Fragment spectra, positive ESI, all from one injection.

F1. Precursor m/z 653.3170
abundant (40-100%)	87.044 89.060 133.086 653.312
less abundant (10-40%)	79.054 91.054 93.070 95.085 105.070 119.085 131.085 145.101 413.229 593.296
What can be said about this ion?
Precursor loses C2H4O2 to 593.296. Tentative formulas, best first: C33H49O13+ 0.68. If right, neutral C33H48O13, [M+H]+. Under C33H49O13+: main product ions: 593.296 C31H45O11+, 145.101 C11H13+, 131.085 C10H11+, 119.085 C9H11+, 105.070 C8H9+, 95.085 C7H11+, 93.070 C7H9+, 91.054 C7H7+, 89.060 C4H9O2+, 87.044 C4H7O2+, 79.054 C6H7+. RT = 5.8 min

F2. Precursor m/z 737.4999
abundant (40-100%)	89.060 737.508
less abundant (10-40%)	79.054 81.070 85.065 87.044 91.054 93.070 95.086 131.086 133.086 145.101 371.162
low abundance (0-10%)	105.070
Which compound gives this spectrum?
Fragments with one fitting formula: 145.101 C11H13+, 131.086 C10H11+, 105.070 C8H9+, 95.086 C7H11+, 93.070 C7H9+, 91.054 C7H7+, 89.060 C4H9O2+, 87.044 C4H7O2+, 85.065 C5H9O+, 81.070 C6H9+, 79.054 C6H7+. Often a marker: 91.054 (benzyl or tropylium), 89.060 (polyethylene glycol unit); isomers are possible. RT = 5.7 min

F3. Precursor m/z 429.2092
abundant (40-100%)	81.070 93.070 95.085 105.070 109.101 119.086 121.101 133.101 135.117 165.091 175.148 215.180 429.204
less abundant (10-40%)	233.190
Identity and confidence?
Fragments with one fitting formula: 165.091 C10H13O2+, 135.117 C10H15+, 121.101 C9H13+, 119.086 C9H11+, 109.101 C8H13+, 105.070 C8H9+, 95.085 C7H11+, 93.070 C7H9+, 81.070 C6H9+. RT = 5.8 min

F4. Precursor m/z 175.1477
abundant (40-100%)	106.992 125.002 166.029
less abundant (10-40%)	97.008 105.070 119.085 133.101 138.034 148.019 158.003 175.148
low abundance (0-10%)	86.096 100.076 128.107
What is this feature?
Ion formula C13H19+; adduct and structure open. This scan alone may not settle the call. Some main peaks are unassigned, so the spectrum may be mixed. RT = 5.7 min

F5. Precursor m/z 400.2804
abundant (40-100%)	133.061 [C4H9N2O3+]
less abundant (10-40%)	87.055 [C3H7N2O+]
low abundance (0-10%)	57.070 [C4H9+] 71.086 [C5H11+] 73.029 [C3H5O2+] 74.024 81.070 [C6H9+] 89.060 95.086 [C7H11+] 98.975 109.101 [C8H13+] 173.056 [C6H9N2O4+] 240.232 [C15H30NO+] 268.225
What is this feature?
[M+H]+ of C20H37N3O5; a weak lead is CCCCCCCCCCCCCC(=O)NCC(=O)NC(CC(N)=O)C(=O)O or something close to it. RT = 5.8 min.
Candidates for C20H37N3O5 [M+H]+, with the chance of each: 0.66 CCCCCCCCCCCCCC(=O)NCC(=O)NC(CC(N)=O)C(=O)O; 0.34 other

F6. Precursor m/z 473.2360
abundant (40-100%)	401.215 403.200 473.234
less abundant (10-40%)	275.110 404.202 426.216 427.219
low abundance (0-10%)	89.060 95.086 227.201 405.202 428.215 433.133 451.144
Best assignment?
Fragments with one fitting formula: 95.086 C7H11+, 89.060 C4H9O2+. RT = 5.7 min

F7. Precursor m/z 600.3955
abundant (40-100%)	87.044 [C4H7O2+] 89.060 [C4H9O2+] 133.086 171.138 [C10H19O2+]
less abundant (10-40%)	57.070 [C4H9+] 59.050 [C3H7O+] 71.049 [C4H7O+] 71.086 [C5H11+] 73.029 [C3H5O2+] 81.070 [C6H9+] 85.101 [C6H13+] 101.060 [C5H9O2+] 113.060 [C6H9O2+] 177.112 [C8H17O4+]
What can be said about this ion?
C28H58NO12+; most likely C28H54O12 as [M+NH4]+. No structure assigned. RT = 5.8 min.
Candidates for C28H54O12 [M+NH4]+, with the chance of each: 0.10 CCCCCCCC(=O)OCCOCCOCCOCCOCCOCCOCCOCCOCCOC(C)=O; 0.09 CCCCCCCC(=O)OCCOCCOCCOCCOCCOCCOCCOCCOCCC(=O)OC; 0.05 CCCCC(CC)C(=O)OCCOCCOCCOCCOCCOCCOCCOCCOCCOC(C)=O; 0.76 other

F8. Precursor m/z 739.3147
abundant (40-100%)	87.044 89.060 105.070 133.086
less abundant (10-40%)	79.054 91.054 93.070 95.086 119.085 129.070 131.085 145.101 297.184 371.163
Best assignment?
Fragments with one fitting formula: 145.101 C11H13+, 131.085 C10H11+, 129.070 C10H9+, 119.085 C9H11+, 105.070 C8H9+, 95.086 C7H11+, 93.070 C7H9+, 91.054 C7H7+, 89.060 C4H9O2+, 87.044 C4H7O2+, 79.054 C6H7+. Often a marker: 91.054 (benzyl or tropylium), 89.060 (polyethylene glycol unit); isomers are possible. Tentative formulas, best first: C36H51O16+ 0.32; C29H56O19P+ 0.23; C34H52NaO16+ 0.09. RT = 5.8 min

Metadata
Organism: Homo sapiens
Acquired on: Q Exactive
Study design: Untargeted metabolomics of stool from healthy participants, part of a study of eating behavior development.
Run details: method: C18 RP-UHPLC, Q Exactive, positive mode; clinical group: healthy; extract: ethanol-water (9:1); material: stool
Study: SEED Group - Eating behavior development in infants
